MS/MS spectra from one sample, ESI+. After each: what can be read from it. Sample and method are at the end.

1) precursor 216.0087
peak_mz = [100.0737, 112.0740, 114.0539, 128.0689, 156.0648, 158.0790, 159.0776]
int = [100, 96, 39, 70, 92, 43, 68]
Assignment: Composition C6H11KNO3S+; not identified further. Another ion of the same compound would help confirm this. It comes off at 20 s.

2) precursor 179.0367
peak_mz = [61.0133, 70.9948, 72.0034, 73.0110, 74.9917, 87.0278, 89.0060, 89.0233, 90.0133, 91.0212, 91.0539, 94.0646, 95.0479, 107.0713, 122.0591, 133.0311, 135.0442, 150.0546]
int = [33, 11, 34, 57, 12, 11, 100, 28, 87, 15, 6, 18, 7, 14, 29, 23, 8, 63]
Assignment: Ion formula probably C6H11O4S+. Confidence 0.60. It comes off at 25 s.
Possible structures for C6H10O4S [M+H]+ (probability): 0.15 CC=C[S+]([O-])CC(O)C(=O)O (in silico) | 0.85 none of these
Assigned peaks: 133.0311 C5H9O2S+ (CH2O2 lost) | 95.0479 C6H7O+ (H4O3S lost) | 91.0212 C3H7OS+ (C3H4O3 lost) | 89.0233 C3H5O3+ (C3H6OS lost) | 89.0060 C3H5OS+ (C3H6O3 lost) | 73.0110 C3H5S+ (C3H6O4 lost) | 70.9948 C3H3S+ (C3H8O4 lost)

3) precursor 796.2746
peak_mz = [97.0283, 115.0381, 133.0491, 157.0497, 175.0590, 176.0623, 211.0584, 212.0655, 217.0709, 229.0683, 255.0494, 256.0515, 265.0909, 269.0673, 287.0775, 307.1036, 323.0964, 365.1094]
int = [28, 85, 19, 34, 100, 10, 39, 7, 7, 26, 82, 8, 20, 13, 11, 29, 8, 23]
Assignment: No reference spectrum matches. No formula scored well. Low-mass fragments fit 115.0381 C5H7O3+. It comes off at 33 s.

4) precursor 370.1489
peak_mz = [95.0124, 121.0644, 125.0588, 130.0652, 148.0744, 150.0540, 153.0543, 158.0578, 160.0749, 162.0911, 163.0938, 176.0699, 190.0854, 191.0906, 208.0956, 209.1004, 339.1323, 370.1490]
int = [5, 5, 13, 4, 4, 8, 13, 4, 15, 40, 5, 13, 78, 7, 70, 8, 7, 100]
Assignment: Likely formula C17H23NO8 ([M+H]+, ion C17H24NO8+). Confidence 0.78. It comes off at 43 s.
Assigned peaks: 370.1490 C17H24NO8+ (precursor) | 208.0956 C11H14NO3+ (C6H10O5 lost) | 190.0854 C11H12NO2+ (C6H12O6 lost) | 176.0699 C10H10NO2+ (C7H14O6 lost) | 162.0911 C10H12NO+ | 160.0749 C10H10NO+ | 153.0543 C8H9O3+ | 150.0540 C8H8NO2+ | 148.0744 C9H10NO+ | 130.0652 C9H8N+ | 125.0588 C7H9O2+ | 121.0644 C8H9O+ | 95.0124 C5H3O2+

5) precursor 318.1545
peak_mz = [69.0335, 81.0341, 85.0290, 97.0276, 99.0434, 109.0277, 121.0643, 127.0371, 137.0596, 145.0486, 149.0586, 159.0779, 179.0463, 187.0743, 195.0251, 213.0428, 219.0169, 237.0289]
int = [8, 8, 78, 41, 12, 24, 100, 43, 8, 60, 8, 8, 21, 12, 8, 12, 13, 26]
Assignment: [M+NH4]+ of C14H20O7; probably Salidroside, OCC1OC(OCCc2ccc(O)cc2)C(O)C(O)C1O or a near isomer. Likely class: Organooxygen compounds. Confidence 0.76. It comes off at 47 s.
Possible structures for C14H20O7 [M+NH4]+ (probability): 0.07 Salidroside, OCC1OC(OCCc2ccc(O)cc2)C(O)C(O)C1O | 0.04 OCCc1ccc(OC2OC(CO)C(O)C(O)C2O)cc1 | 0.04 OCC1OC(OCCc2cccc(O)c2)C(O)C(O)C1O | 0.85 none of these
Assigned peaks: 187.0743 C12H11O2+ (C2H13NO5 lost) | 149.0586 C9H9O2+ (C5H15NO5 lost) | 145.0486 C6H9O4+ (C8H15NO3 lost) | 137.0596 C8H9O2+ (C6H15NO5 lost) | 121.0643 C8H9O+ (C6H15NO6 lost) | 109.0277 C6H5O2+ | 99.0434 C5H7O2+ | 97.0276 C5H5O2+ | 85.0290 C4H5O2+ | 81.0341 C5H5O+ | 69.0335 C4H5O+

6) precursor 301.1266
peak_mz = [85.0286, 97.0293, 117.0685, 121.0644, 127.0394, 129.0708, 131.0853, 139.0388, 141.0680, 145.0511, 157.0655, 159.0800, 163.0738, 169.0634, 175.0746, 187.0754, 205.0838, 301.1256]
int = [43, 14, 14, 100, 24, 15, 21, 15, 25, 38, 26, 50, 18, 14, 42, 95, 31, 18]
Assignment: [M+H]+ of C14H20O7; probably Salidroside, OCC1OC(OCCc2ccc(O)cc2)C(O)C(O)C1O or a near isomer. Confidence 0.77. It comes off at 47 s.
Possible structures for C14H20O7 [M+H]+ (probability): 0.32 Salidroside, OCC1OC(OCCc2ccc(O)cc2)C(O)C(O)C1O | 0.05 OCC1OC(OCCc2cccc(O)c2)C(O)C(O)C1O | 0.04 OCC1OCC(O)(OCCc2ccc(O)cc2)C(O)C1O | 0.03 OCC1OC(O)C(OCCc2ccc(O)cc2)C(O)C1O | 0.56 none of these
Assigned peaks: 301.1256 C14H21O7+ (precursor) | 187.0754 C12H11O2+ (C2H10O5 lost) | 175.0746 C11H11O2+ (C3H10O5 lost) | 169.0634 C12H9O+ (C2H12O6 lost) | 159.0800 C11H11O+ (C3H10O6 lost) | 157.0655 C11H9O+ (C3H12O6 lost) | 139.0388 C7H7O3+ (C7H14O4 lost) | 131.0853 C10H11+ (C4H10O7 lost) | 127.0394 C6H7O3+ (C8H14O4 lost) | 121.0644 C8H9O+ (C6H12O6 lost) | 85.0286 C4H5O2+

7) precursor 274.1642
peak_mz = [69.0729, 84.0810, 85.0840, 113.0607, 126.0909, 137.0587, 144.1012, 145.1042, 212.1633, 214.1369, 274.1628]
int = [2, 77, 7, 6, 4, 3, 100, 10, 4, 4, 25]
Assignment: Ion formula probably C13H24NO5+. Confidence 0.62. It comes off at 53 s.
Assigned peaks: 274.1628 C13H24NO5+ (precursor) | 144.1012 C7H14NO2+ (C6H10O3 lost) | 126.0909 C7H12NO+ (C6H12O4 lost) | 84.0810 C5H10N+ (C8H14O5 lost)

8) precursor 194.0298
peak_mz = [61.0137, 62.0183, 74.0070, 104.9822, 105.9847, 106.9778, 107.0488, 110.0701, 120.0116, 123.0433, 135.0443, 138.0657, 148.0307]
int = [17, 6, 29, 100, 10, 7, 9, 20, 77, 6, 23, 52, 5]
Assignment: Likely formula C6H11NO2S2 ([M+H]+, ion C6H12NO2S2+). Likely class: Carboxylic acids and derivatives. This scan alone may not settle the call. Confidence 0.90. It comes off at 62 s.
Possible structures for C6H11NO2S2 [M+H]+ (probability): 0.18 2-amino-3-[(1E)-prop-1-en-1-yldisulfanyl]propanoic acid, CC=CSSCC(N)C(=O)O | 0.10 CC1(C)NC(C(=O)O)CSS1 (in silico) | 0.03 CC1CSSCC(C(=O)O)N1 (in silico) | 0.69 none of these
Assigned peaks: 120.0116 C3H6NO2S+ (C3H6S lost) | 104.9822 C3H5S2+ (C3H7NO2 lost)

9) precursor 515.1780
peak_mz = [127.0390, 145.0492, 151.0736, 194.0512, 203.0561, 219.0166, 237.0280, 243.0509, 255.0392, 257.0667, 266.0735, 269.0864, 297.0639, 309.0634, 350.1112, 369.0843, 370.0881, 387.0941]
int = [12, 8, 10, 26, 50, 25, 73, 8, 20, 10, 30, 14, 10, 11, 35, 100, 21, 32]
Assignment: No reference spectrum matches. No formula scored well. Low-mass fragments fit 127.0390 C6H7O3+. It comes off at 73 s.

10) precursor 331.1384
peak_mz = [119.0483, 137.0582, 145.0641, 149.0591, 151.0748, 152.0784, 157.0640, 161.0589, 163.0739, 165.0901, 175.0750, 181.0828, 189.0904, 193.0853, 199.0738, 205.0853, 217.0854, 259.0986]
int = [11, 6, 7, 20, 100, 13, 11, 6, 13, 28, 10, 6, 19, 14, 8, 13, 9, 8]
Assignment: [M+H]+ of C15H22O8; a weak lead is COc1cc(CCO)ccc1OC1OC(CO)C(O)C(O)C1O or something close to it. Confidence 0.62. It comes off at 74 s.
Assigned peaks: 217.0854 C13H13O3+ (C2H10O5 lost) | 205.0853 C12H13O3+ (C3H10O5 lost) | 199.0738 C13H11O2+ (C2H12O6 lost) | 193.0853 C11H13O3+ (C4H10O5 lost) | 189.0904 C12H13O2+ (C3H10O6 lost) | 175.0750 C11H11O2+ (C4H12O6 lost) | 165.0901 C10H13O2+ (C5H10O6 lost) | 161.0589 C10H9O2+ (C5H14O6 lost) | 157.0640 C11H9O+ (C4H14O7 lost) | 151.0748 C9H11O2+ (C6H12O6 lost) | 149.0591 C9H9O2+ (C6H14O6 lost) | 145.0641 C10H9O+ (C5H14O7 lost) | 119.0483 C8H7O+

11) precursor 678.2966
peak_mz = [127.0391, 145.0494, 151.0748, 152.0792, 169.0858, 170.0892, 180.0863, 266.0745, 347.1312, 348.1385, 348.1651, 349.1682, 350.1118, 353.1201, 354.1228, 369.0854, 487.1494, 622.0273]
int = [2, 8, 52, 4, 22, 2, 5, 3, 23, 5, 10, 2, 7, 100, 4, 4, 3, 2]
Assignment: [2M+NH4]+ of C15H22O8; a weak lead is COc1cc(CCO)ccc1OC1OC(CO)C(O)C(O)C1O or something close to it. Another ion of the same compound would help confirm this. Confidence 0.58. It comes off at 75 s.
Assigned peaks: 369.0854 C9H21O15+ | 353.1201 C17H21O8+ | 348.1651 C15H26NO8+ | 348.1385 C25H18NO+ | 347.1312 C15H23O9+ | 180.0863 C6H14NO5+ | 169.0858 C9H13O3+ | 151.0748 C9H11O2+ | 145.0494 C6H9O4+

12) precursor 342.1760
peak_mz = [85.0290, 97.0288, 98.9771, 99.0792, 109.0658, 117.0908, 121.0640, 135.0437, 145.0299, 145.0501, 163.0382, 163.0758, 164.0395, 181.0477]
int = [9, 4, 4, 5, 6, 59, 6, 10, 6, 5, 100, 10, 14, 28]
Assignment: Ion formula probably C13H28NO9+. The call may need more than this one scan. Confidence 0.52. It comes off at 77 s.
Assigned peaks: 163.0758 C10H11O2+ (C3H17NO7 lost) | 163.0382 C9H7O3+ (C4H21NO6 lost) | 145.0501 C6H9O4+ (C7H19NO5 lost) | 135.0437 C8H7O2+ | 121.0640 C8H9O+ | 117.0908 C6H13O2+ | 99.0792 C6H11O+ | 97.0288 C5H5O2+ | 85.0290 C4H5O2+

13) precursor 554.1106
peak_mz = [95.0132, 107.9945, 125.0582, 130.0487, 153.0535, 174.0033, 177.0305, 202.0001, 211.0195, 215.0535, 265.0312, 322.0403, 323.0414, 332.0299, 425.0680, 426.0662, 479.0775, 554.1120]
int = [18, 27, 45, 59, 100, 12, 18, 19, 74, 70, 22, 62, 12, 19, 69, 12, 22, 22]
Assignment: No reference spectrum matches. No formula scored well. Precursor loses C2H5NO2 to 479.0775, C5H7NO3 to 425.0680. Low-mass fragments fit 95.0132 C5H3O2+. It comes off at 92 s.

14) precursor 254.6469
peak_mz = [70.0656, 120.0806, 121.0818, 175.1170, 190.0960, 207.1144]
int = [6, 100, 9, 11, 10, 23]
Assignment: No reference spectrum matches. No formula scored well. It comes off at 107 s.

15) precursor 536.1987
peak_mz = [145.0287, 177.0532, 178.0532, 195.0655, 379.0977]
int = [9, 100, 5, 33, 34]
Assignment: [M+NH4]+ of C22H30O14; a weak lead is COc1cc(C=CC(=O)OC2OC(CO)C(O)C(OC3OC(CO)C(O)C(O)C3O)C2O)ccc1O or something close to it. Confidence 0.52. It comes off at 109 s.
Assigned peaks: 195.0655 C10H11O4+ | 177.0532 C10H9O3+ | 145.0287 C9H5O2+

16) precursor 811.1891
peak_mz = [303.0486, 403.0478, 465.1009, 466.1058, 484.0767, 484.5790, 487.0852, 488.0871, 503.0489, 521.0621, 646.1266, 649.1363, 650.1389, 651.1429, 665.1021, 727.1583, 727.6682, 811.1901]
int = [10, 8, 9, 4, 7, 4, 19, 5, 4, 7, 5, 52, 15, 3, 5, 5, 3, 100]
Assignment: Likely formula C33H40O22 ([M+Na]+, ion C33H40NaO22+). Likely class: Flavonoids. Confidence 0.89. It comes off at 173 s.
Possible structures for C33H40O22 [M+Na]+ (probability): 0.06 O=c1c(OC2OC(CO)C(O)C(O)C2O)c(-c2ccc(O)c(O)c2)oc2cc(OC3OC(COC4OC(CO)C(O)C(O)C4O)C(O)C(O)C3O)cc(O)c12 | 0.05 O=c1cc2oc(-c3cc(O)c(O)c(OC4OC(CO)C(O)C(O)C4O)c3)c(OC3OC(CO)C(O)C(O)C3O)cc-2c(OC2OC(CO)C(O)C(O)C2O)c1 | 0.89 none of these
Assigned peaks: 649.1363 C27H30NaO17+ (C6H10O5 lost) | 521.0621 C15H21O20+

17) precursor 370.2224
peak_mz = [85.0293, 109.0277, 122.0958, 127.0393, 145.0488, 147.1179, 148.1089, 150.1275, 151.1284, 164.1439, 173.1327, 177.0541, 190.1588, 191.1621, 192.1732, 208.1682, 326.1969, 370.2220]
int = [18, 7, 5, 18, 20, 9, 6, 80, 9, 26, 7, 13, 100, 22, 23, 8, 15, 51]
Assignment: Ion formula probably C19H32NO6+. Confidence 0.59. It comes off at 176 s.
Assigned peaks: 370.2220 C19H32NO6+ (precursor) | 326.1969 C17H28NO5+ (C2H4O lost) | 208.1682 C13H22NO+ (C6H10O5 lost) | 192.1732 C13H22N+ (C6H10O6 lost) | 190.1588 C13H20N+ (C6H12O6 lost) | 177.0541 C10H9O3+ (C9H23NO3 lost) | 173.1327 C13H17+ (C6H15NO6 lost) | 164.1439 C11H18N+ | 150.1275 C10H16N+ | 145.0488 C6H9O4+ | 127.0393 C6H7O3+ | 122.0958 C8H12N+ | 109.0277 C6H5O2+

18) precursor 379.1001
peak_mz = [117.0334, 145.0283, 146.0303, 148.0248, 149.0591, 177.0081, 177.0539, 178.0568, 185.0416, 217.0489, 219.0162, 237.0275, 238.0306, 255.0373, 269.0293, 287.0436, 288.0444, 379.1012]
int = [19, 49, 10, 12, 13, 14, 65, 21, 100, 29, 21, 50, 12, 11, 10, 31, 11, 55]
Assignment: [M+Na]+ of C16H20O9; a weak lead is Feruloyl Hexoside, COc1cc(C=CC(=O)OC2OC(CO)C(O)C(O)C2O)ccc1O or something close to it. Likely class: Cinnamic acids and derivatives. Confidence 0.57. It comes off at 180 s.
Possible structures for C16H20O9 [M+Na]+ (probability): 0.57 Feruloyl Hexoside, COc1cc(C=CC(=O)OC2OC(CO)C(O)C(O)C2O)ccc1O | 0.03 COc1cc(C=CC(=O)OC(C=O)C(O)C(O)C(O)CO)ccc1O | 0.40 none of these
Assigned peaks: 379.1012 C16H20NaO9+ (precursor) | 269.0293 C11H9O8+ (C5H11NaO lost) | 217.0489 C12H9O4+ (C4H11NaO5 lost) | 185.0416 C6H10NaO5+ (C10H10O4 lost) | 177.0539 C10H9O3+ | 149.0591 C9H9O2+ | 145.0283 C9H5O2+ | 117.0334 C8H5O+

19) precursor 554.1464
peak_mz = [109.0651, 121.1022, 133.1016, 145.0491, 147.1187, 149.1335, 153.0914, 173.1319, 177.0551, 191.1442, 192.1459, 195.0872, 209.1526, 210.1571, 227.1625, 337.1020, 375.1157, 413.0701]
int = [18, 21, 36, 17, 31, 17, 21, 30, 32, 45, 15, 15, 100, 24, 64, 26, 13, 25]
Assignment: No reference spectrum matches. No formula scored well. Low-mass fragments fit 173.1319 C13H17+, 153.0914 C9H13O2+, 133.1016 C10H13+, 109.0651 C7H9O+. It comes off at 182 s.

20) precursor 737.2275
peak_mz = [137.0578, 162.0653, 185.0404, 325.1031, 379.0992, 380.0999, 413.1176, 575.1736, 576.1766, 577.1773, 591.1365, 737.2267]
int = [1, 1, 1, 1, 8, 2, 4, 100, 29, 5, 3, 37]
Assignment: Likely formula C32H42O18 ([M+Na]+, ion C32H42NaO18+). Confidence 0.81. It comes off at 183 s.
Assigned peaks: 737.2267 C32H42NaO18+ (precursor) | 413.1176 C20H22NaO8+

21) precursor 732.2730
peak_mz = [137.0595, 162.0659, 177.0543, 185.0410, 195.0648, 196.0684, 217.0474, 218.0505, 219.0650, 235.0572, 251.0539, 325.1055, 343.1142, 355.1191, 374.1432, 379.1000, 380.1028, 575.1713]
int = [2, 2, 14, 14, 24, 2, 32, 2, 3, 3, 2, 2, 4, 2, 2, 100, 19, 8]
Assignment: Ion formula probably C32H46NO18+. Another ion of the same compound would help confirm this. Confidence 0.73. It comes off at 185 s.
Assigned peaks: 379.1000 C18H19O9+ | 195.0648 C10H11O4+ | 177.0543 C10H9O3+

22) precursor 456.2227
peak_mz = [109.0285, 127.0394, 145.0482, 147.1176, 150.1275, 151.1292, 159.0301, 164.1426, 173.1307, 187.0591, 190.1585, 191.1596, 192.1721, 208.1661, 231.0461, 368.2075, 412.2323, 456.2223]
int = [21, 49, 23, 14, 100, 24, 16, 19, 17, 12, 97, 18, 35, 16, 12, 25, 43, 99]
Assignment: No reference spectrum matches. No formula scored well. Precursor loses CO2 to 412.2323. Low-mass fragments fit 164.1426 C11H18N+, 150.1275 C10H16N+, 127.0394 C6H7O3+, 109.0285 C6H5O2+. It comes off at 197 s.

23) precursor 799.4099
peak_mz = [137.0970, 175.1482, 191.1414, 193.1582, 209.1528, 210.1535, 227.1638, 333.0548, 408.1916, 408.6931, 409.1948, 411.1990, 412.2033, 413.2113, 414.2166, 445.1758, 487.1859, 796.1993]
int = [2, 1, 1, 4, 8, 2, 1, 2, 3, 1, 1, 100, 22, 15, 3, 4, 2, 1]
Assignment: Ion formula probably C38H64NaO16+. Confidence 0.73. It comes off at 200 s.
Assigned peaks: 209.1528 C13H21O2+

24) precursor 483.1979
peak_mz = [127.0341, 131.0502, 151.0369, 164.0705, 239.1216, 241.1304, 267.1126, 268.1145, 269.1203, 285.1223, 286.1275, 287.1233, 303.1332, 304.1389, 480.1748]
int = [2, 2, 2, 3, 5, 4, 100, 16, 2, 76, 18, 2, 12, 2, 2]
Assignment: Likely formula C22H30N2O10 ([M+H]+, ion C22H31N2O10+). It comes off at 207 s.

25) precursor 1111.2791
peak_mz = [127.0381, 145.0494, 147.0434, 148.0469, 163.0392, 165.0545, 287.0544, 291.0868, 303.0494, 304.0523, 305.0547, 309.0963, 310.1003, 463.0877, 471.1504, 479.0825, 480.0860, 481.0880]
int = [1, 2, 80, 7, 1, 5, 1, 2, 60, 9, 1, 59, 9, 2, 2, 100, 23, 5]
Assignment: Composition C48H55O30+; not identified further. Likely class: Flavonoids. This scan alone may not settle the call. Confidence 0.95. It comes off at 209 s.
Assigned peaks: 309.0963 C15H17O7+ | 303.0494 C15H11O7+ | 165.0545 C9H9O3+ | 147.0434 C9H7O2+

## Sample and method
Source given for the study: food metagenome
Instrument: maXis
Sample: material: food; method: C18 reverse phase, positive ESI, maXis Impact HD
Title: GFOP - Food - Plate1-26;28
